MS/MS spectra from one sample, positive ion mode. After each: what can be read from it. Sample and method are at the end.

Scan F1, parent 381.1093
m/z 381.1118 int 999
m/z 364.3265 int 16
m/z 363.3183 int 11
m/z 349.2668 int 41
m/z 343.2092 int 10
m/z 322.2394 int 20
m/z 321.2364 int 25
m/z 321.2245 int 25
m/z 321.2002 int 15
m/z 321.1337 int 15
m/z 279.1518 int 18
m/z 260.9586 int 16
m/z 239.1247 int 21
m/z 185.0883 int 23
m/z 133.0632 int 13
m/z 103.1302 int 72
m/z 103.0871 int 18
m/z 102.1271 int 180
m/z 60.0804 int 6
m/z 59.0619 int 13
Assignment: Small ions: 103.0871 C4H11N2O+, 102.1271 C6H16N+. RT = 62 s

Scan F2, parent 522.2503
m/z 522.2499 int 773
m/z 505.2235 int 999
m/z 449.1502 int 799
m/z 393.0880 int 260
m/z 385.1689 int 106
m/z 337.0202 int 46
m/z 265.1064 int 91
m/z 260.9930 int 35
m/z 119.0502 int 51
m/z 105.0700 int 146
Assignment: Neutral losses: NH3 to 505.2235. Small ions: 105.0700 C8H9+. RT = 60 s

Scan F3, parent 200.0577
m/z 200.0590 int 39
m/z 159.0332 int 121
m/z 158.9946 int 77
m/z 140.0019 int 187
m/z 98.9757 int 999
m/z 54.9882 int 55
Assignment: Likely calcium adduct ion: CaC5H15NO3Na+. RT = 67 s

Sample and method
Organism or sample type: Homo sapiens
Study design: Plasma from patients in an intensive weight management clinic was profiled by untargeted metabolomics. Patients differed in glycemic status (normoglycemic, pre-diabetic, diabetic) and in the presence of neuropathy. The design supports comparing these groups.
Neuropathy: Neuropathy
Method: reversed-phase LC-MS QTOF positive mode
Material: plasma
Clinical group: Pre-diabetic
Study: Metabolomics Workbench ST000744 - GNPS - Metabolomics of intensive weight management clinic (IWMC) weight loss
Tags: Metabolomics Workbench, ST000744, MS analysis
MassIVE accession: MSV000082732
